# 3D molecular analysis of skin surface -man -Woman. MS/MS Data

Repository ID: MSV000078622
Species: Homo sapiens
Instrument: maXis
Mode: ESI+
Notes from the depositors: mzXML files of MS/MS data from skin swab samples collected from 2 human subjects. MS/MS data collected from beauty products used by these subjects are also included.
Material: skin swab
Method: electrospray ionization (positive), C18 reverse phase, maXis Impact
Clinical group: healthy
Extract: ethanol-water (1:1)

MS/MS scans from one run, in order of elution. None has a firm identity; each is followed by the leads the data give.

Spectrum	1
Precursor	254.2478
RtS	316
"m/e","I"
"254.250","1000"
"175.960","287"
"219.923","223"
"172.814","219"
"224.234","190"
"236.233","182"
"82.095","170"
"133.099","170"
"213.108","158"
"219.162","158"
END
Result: Best ion formula, uncertain: C16H32NO+. Another ion of the same compound would help confirm this. Much of the strong signal is not assigned to this ion.

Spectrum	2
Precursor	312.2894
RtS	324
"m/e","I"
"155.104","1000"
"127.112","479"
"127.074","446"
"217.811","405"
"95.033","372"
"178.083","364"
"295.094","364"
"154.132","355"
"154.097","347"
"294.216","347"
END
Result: Best ion formula, uncertain: C19H38NO2+. Much of the strong signal is not assigned to this ion.

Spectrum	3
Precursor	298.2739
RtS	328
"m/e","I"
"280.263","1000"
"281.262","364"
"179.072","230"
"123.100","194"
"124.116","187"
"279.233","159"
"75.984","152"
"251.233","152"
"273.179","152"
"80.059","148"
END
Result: Ion formula C18H36NO2+; adduct and structure open. Much of the strong signal is not assigned to this ion.

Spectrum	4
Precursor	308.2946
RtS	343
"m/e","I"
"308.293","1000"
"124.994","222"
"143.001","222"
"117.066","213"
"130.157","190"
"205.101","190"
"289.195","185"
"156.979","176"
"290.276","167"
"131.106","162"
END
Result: Best ion formula, uncertain: C20H38NO+. May be an in-source fragment. Much of the strong signal is not assigned to this ion.

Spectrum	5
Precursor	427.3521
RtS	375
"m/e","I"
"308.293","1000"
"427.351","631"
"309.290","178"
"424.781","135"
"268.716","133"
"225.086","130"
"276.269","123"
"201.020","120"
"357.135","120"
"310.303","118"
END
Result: Best ion formula, uncertain: C24H47N2O4+. Confidence 0.58.
Peaks:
- 427.351: C24H47N2O4+ precursor
- 309.290: C19H37N2O+
- 308.293: C20H38NO+
- 276.269: C19H34N+
Possible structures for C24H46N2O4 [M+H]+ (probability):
- 0.38 CCCCCCCCC=CCCCCCCCC(=O)NCCN(CCO)CC(=O)O
- 0.62 something else

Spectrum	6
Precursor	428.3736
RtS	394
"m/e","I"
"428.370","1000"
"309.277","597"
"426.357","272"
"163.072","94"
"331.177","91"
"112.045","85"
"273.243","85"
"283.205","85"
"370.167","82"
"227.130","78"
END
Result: Best ion formula, uncertain: C25H50NO4+.

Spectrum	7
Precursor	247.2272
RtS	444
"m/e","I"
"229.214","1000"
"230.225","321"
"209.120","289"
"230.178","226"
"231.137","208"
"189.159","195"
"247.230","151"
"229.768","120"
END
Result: Best ion formula, uncertain: C14H31O3+. A better scan would help confirm this.

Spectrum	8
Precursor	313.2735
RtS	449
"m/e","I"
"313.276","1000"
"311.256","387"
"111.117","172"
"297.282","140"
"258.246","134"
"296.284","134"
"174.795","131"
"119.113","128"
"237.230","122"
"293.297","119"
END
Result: Best ion formula, uncertain: C19H37O3+. Another ion of the same compound would help confirm this.

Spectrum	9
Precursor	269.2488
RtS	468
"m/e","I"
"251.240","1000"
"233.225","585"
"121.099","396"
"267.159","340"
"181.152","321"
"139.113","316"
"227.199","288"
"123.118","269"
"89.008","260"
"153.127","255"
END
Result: Best ion formula, uncertain: C17H33O2+. Much of the strong signal is not assigned to this ion.
